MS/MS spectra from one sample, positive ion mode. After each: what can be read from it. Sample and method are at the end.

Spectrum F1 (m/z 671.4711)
83.085; 6% [C6H11+]
97.101; 17% [C7H13+]
98.100; 3%
125.096; 17% [C8H13O+]
135.080; 7% [C9H11O+]
153.089; 6%
163.115; 5%
171.101; 9% [C9H15O3+]
172.105; 5%
181.085; 3%
189.113; 12%
211.009; 3%
227.078; 3%
227.128; 100% [C12H19O4+]
228.131; 15%
229.147; 3%
236.930; 3%
245.137; 7% [C12H21O5+]
257.815; 3%
299.003; 5%
371.271; 4%
397.165; 3%
397.223; 49%
398.225; 14%
399.244; 5%
415.232; 73% [C21H35O8+]
416.238; 12%
417.241; 5%
421.728; 3%
483.369; 52%
484.369; 15%
485.369; 3%
653.462; 47% [C37H65O9+]
654.465; 24%
655.476; 3%
669.507; 4%
Annotation?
Best ion formula, uncertain: C37H67O10+. Elutes at 450 s.

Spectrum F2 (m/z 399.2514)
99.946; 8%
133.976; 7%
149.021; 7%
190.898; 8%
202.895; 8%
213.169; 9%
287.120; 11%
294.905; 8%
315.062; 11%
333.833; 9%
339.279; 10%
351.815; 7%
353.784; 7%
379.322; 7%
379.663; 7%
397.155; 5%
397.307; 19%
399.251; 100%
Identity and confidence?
Best ion formula, uncertain: C23H36NaO4+. This ion alone may not settle the call. Elutes at 434 s.

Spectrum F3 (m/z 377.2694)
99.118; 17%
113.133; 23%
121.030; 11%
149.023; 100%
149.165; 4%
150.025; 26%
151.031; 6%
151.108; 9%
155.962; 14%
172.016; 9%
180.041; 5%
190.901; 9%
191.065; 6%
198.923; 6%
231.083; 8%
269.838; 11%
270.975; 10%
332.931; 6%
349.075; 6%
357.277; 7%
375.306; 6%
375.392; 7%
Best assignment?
Ion C23H37O4+, likely [M+H]+ of C23H36O4; structure open. Elutes at 435 s.

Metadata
Source given for the study: Homo sapiens
Instrument: maXis
Study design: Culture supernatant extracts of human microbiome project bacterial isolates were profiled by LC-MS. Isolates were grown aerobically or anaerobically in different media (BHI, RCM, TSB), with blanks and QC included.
Sample metadata: material: culture supernatant; strain: Clostridium orbiscindens 1 3 50AFAA; method: C18 reverse phase, positive ESI, maXis Impact HD; setting: anaerobic; extract: SPE, 100% methanol elution; medium: reinforced clostridial medium
Dataset: HMP cultures full set
